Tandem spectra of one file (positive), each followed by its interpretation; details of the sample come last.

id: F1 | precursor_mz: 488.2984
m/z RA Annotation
395.256 1
413.265 11 C24H38NaO4+ (loss of C2H5NO2)
414.269 3
452.279 1
470.286 9 C26H41NNaO5+ (loss of H2O)
471.290 3
488.298 100 C26H43NNaO6+ precursor
//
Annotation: Likely glycocholic acid, CC(CCC(=O)NCC(=O)O)C1CCC2C3C(O)CC4CC(O)CCC4(C)C3CC(O)C12C or a close isomer (C26H43NO6, [M+Na]+). Likely class: Steroids and steroid derivatives. (p = 0.81). Observed at 9.9 min.
Structure candidates for C26H43NO6 [M+Na]+, most likely first: glycocholic acid, CC(CCC(=O)NCC(=O)O)C1CCC2C3C(O)CC4CC(O)CCC4(C)C3CC(O)C12C (39%); CC(CCC(=O)NCC(=O)O)C1CCC2C3CC(O)C4CC(O)CCC4(C)C3CC(O)C12C (11%); CC(CCC(=O)NCC(=O)O)C1CCC2C3(O)CCC4CC(O)CCC4(C)C3CC(O)C12C (5%); something else (45%)

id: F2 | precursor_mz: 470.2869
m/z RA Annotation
200.957 6
395.254 15 C24H36NaO3+ (loss of C2H5NO2)
452.276 6 C26H39NNaO4+ (loss of H2O)
470.287 100 C26H41NNaO5+ precursor
//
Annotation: Ion C26H41NNaO5+, likely [M+Na]+ of C26H41NO5; structure open. Likely class: Steroids and steroid derivatives. A better scan would help confirm this. (p = 0.88). Observed at 10.3 min.
Structure candidates for C26H41NO5 [M+Na]+, most likely first: CC(CCC(=O)NCC(=O)O)C1CCC2C3CCC4CC(=O)CCC4(C)C3CC(O)C12C (in silico) (10%); 7-oxo-glycolithocholate, CC(CCC(=O)NCC(=O)O)C1CCC2C3C(=O)CC4CC(O)CCC4(C)C3CCC12C (3%); something else (87%)

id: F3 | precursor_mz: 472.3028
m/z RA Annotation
397.270 14 C24H38NaO3+ (loss of C2H5NO2)
398.273 4
454.292 14 C26H41NNaO4+ (loss of H2O)
455.296 5
456.297 1
472.302 100 C26H43NNaO5+ precursor
//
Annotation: Tentatively glycodeoxycholic acid, CC(CCC(=O)NCC(=O)O)C1CCC2C3CCC4CC(O)CCC4(C)C3CC(O)C12C (C26H43NO5, [M+Na]+). Likely class: Steroids and steroid derivatives. (p = 0.68). Observed at 10.7 min.
Structure candidates for C26H43NO5 [M+Na]+, most likely first: glycodeoxycholic acid, CC(CCC(=O)NCC(=O)O)C1CCC2C3CCC4CC(O)CCC4(C)C3CC(O)C12C (68%); Glycoursodeoxycholic acid, CC(CCC(=O)NCC(=O)O)C1CCC2C3C(O)CC4CC(O)CCC4(C)C3CCC12C (4%); Glycohyodeoxycholic acid, CC(CCC(=O)NCC(=O)O)C1CCC2C3CC(O)C4CC(O)CCC4(C)C3CCC12C (4%); something else (24%)

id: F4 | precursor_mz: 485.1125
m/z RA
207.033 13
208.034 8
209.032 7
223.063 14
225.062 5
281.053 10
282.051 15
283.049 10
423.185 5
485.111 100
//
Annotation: Likely siloxane background ion. (p = 0.95). Observed at 11.7 min.

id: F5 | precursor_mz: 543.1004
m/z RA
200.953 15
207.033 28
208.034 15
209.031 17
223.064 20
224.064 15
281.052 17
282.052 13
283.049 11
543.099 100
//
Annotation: Likely siloxane background ion. (p = 0.95). Observed at 12.8 min.

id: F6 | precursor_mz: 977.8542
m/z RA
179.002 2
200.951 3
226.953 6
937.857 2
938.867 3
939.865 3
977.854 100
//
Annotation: Likely siloxane background ion. A better scan would help confirm this. (p = 0.93). Observed at 13.2 min.

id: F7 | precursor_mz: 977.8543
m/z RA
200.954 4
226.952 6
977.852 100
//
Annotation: Likely siloxane background ion. A better scan would help confirm this. (p = 0.93). Observed at 13.9 min.

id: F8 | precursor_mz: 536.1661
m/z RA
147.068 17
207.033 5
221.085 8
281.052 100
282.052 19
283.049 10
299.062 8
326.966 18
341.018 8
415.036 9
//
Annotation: Likely siloxane background ion. (p = 0.95). Observed at 13.9 min.

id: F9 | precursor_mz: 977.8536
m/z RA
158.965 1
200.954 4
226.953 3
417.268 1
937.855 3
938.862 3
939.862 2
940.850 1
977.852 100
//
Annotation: Likely siloxane background ion. A better scan would help confirm this. (p = 0.93). Observed at 14.3 min.

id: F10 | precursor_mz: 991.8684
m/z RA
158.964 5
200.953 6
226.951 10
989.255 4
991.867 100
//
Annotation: Likely siloxane background ion. A better scan would help confirm this. (p = 0.93). Observed at 14.8 min.

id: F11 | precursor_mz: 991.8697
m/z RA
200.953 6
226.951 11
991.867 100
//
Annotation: Likely siloxane background ion. A better scan would help confirm this. (p = 0.93). Observed at 15.0 min.

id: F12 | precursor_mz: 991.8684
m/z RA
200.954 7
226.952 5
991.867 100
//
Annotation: Likely siloxane background ion. A better scan would help confirm this. (p = 0.93). Observed at 15.1 min.

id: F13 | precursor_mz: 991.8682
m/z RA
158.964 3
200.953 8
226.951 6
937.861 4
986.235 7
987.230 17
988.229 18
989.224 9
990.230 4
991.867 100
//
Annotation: Likely siloxane background ion. A better scan would help confirm this. (p = 0.93). Observed at 15.4 min.

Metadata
Organism: Streptomyces
Instrument: Bruker maXis ESI Quadrupole TOF
Run details: medium: YPM agar; extract: methanol, solid phase extraction; material: agar culture extract
Keywords: Streptomyces, Insect-associated
Accession: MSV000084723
